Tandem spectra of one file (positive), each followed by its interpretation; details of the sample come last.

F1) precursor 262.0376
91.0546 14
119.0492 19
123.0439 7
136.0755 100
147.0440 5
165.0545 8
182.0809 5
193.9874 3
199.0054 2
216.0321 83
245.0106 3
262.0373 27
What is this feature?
[M+H]+ of C9H11NO6S, probably tyrosine O-sulfate, NC(Cc1ccc(OS(=O)(=O)O)cc1)C(=O)O. Class: Carboxylic acids and derivatives. Retention time: 2.3 min.
Peaks: 262.0373 = C9H12NO6S+ (precursor); 216.0321 = C8H10NO4S+ (CH2O2 lost); 182.0809 = C9H12NO3+ (*Oc1ccc(CC(N)C(=O)O)cc1); 165.0545 = C9H9O3+ (H3NO3S lost); 136.0755 = C8H10NO+ tyrosine immonium; 123.0439 = C7H7O2+; 119.0492 = C8H7O+; 91.0546 = C7H7+ benzyl/tropylium
Candidates for C9H11NO6S [M+H]+, with the chance of each: tyrosine O-sulfate, NC(Cc1ccc(OS(=O)(=O)O)cc1)C(=O)O 77%; something else 23%

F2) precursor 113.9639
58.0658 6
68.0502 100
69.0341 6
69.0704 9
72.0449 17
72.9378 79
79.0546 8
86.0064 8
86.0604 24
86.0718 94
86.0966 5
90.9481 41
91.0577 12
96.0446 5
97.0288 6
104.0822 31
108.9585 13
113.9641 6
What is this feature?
Likely iron adduct ion: FeC2H4NO+. Retention time: 2.3 min.

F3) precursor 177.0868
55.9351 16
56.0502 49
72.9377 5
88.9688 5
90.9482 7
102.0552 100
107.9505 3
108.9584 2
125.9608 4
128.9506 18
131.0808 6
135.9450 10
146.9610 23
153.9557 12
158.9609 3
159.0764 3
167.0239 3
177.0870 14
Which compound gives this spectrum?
[M+H]+ of C6H12N2O4, probably Ethylenediaminediacetic acid, O=C(O)CNCCNCC(=O)O. Class: Carboxylic acids and derivatives. Retention time: 2.3 min.
Peaks: 177.0870 = C6H13N2O4+ (precursor); 131.0808 = C5H11N2O2+ (CH2O2 lost); 102.0552 = C4H8NO2+ (*CCNCC(=O)O); 56.0502 = C3H6N+
Candidates for C6H12N2O4 [M+H]+, with the chance of each: Ethylenediaminediacetic acid, O=C(O)CNCCNCC(=O)O 71%; 2-amino-4-(2-aminoacetyl)oxybutanoic acid, NCC(=O)OCCC(N)C(=O)O 5%; something else 24%

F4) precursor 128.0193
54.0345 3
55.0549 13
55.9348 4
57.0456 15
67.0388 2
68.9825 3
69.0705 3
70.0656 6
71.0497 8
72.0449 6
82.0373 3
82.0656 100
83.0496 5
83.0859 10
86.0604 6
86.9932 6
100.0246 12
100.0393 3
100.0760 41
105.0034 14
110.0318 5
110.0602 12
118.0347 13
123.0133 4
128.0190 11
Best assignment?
Losses from the precursor: CO to 100.0246. No formula scored well. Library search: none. Retention time: 2.3 min.

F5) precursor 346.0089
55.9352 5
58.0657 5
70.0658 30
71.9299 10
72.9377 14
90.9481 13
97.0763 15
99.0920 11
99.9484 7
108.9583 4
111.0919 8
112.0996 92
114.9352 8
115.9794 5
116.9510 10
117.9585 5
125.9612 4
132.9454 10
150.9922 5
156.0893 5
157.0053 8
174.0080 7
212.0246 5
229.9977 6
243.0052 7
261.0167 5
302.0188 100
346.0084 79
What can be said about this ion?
Likely iron adduct ion: FeC10H14N2O8+. Retention time: 2.4 min.

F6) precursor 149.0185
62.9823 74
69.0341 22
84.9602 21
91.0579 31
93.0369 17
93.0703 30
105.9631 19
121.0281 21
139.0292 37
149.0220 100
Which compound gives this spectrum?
No formula scored well. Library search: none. Retention time: 2.3 min.

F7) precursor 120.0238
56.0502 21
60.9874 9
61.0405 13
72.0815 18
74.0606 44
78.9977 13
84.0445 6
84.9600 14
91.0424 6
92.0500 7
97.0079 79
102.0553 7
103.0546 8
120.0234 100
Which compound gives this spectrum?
No formula scored well. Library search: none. Retention time: 2.3 min.

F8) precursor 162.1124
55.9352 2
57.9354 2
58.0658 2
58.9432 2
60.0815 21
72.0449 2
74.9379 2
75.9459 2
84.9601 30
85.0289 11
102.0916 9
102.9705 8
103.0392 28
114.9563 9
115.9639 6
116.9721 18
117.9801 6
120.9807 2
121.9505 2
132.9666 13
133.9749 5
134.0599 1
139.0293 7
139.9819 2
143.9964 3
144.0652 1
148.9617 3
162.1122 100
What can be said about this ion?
Ion formula probably C7H16NO3+. This scan alone may not settle the call. Retention time: 2.3 min.

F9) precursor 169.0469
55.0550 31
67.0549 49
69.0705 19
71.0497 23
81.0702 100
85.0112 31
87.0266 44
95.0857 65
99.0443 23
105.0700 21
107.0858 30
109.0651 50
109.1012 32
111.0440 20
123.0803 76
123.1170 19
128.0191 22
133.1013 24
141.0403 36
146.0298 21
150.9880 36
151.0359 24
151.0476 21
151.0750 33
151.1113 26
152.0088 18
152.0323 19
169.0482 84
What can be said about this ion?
Ion C6H10NaO4+, likely [M+Na]+ of C6H10O4; structure open. Retention time: 2.3 min.

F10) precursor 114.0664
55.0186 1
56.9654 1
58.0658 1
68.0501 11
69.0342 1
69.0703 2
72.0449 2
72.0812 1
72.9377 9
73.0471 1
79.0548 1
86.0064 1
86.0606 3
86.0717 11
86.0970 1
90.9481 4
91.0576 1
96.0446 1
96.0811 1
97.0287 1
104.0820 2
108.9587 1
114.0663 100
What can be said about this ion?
Ion formula probably C4H8N3O+. Retention time: 2.3 min.

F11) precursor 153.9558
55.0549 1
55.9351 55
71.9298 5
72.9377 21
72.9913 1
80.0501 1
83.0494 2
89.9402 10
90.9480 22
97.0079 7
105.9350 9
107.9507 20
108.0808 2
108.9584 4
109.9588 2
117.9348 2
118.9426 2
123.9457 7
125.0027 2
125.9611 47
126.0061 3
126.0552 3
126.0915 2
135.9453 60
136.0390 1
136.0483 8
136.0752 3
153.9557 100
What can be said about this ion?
Likely iron adduct ion: FeC2H5NO2Na+. Retention time: 2.3 min.

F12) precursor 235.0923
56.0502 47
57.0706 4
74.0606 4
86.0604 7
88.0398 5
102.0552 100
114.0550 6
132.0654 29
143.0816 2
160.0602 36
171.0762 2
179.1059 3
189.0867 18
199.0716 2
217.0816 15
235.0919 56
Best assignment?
[M+H]+ of C8H14N2O6, probably Ethylenediaminetriacetic acid, O=C(O)CNCCN(CC(=O)O)CC(=O)O. Class: Carboxylic acids and derivatives. Retention time: 2.3 min.
Peaks: 235.0919 = C8H15N2O6+ (precursor); 217.0816 = C8H13N2O5+ (H2O lost); 189.0867 = C7H13N2O4+ (CH2O2 lost); 160.0602 = C6H10NO4+ (*CCN(CC(=O)O)CC(=O)O); 132.0654 = C5H10NO3+; 114.0550 = C5H8NO2+; 102.0552 = C4H8NO2+ (*CCNCC(=O)O); 88.0398 = C3H6NO2+; 86.0604 = C4H8NO+; 74.0606 = C3H8NO+; 56.0502 = C3H6N+
Candidates for C8H14N2O6 [M+H]+, with the chance of each: Ethylenediaminetriacetic acid, O=C(O)CNCCN(CC(=O)O)CC(=O)O 71%; something else 29%

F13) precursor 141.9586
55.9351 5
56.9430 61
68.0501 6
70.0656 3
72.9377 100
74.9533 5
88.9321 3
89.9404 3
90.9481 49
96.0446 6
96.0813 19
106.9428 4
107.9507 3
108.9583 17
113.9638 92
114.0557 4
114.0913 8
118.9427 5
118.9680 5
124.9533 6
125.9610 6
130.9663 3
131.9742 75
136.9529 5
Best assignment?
Likely inorganic or metal-containing ion. Retention time: 2.3 min.

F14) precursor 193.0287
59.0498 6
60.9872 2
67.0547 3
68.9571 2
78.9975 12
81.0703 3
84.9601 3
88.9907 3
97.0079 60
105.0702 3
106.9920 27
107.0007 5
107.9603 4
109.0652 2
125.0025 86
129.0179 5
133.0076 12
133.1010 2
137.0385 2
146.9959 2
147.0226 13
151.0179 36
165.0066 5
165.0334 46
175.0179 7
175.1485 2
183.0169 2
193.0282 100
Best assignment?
Losses from the precursor: CO to 165.0334, C2H2O to 151.0179, CH2O2 to 147.0226, C2H4O2 to 133.0076. No formula scored well. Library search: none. Retention time: 2.3 min.

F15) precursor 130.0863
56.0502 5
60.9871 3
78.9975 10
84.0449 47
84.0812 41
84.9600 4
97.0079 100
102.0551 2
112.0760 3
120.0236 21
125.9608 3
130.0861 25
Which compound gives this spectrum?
The ion is C6H12NO2+. Retention time: 2.3 min.

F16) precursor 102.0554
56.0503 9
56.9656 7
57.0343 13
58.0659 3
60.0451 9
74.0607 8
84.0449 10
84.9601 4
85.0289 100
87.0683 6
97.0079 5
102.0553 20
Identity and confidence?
Ion C4H8NO2+, likely [M+H]+ of C4H7NO2; structure open. Retention time: 2.3 min.
Peaks: 102.0553 = C4H8NO2+ (precursor); 85.0289 = C4H5O2+ (NH3 lost); 84.0449 = C4H6NO+ (H2O lost); 74.0607 = C3H8NO+ (CO lost); 60.0451 = C2H6NO+ (C2H2O lost); 57.0343 = C3H5O+ (CH3NO lost); 56.0503 = C3H6N+ (CH2O2 lost)
Candidates for C4H7NO2 [M+H]+, with the chance of each: Acetoacetamide, CC(=O)CC(N)=O 27%; something else 73%

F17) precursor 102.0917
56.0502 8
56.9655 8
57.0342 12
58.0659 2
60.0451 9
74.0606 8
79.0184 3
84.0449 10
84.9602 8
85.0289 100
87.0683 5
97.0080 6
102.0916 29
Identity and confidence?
Ion formula probably C5H12NO+. Much of the strong signal is not assigned to this ion. Retention time: 2.3 min.

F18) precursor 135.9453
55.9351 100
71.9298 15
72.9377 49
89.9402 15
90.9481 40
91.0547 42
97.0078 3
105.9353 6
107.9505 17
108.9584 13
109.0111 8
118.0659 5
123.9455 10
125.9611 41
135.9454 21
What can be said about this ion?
Likely inorganic or metal-containing ion. Retention time: 2.3 min.

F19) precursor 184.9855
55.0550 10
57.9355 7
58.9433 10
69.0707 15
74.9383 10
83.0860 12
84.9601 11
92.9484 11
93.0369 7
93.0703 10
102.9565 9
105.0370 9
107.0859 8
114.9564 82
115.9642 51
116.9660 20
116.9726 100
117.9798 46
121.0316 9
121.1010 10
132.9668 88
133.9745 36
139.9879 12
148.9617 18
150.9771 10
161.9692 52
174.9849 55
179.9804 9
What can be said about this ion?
Likely inorganic or metal-containing ion. Retention time: 2.3 min.

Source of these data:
Organism: Homo sapiens
Study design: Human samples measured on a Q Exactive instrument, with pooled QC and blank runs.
Method: Q Exactive
Study: data grenoble-08-06-2020-blabla
MassIVE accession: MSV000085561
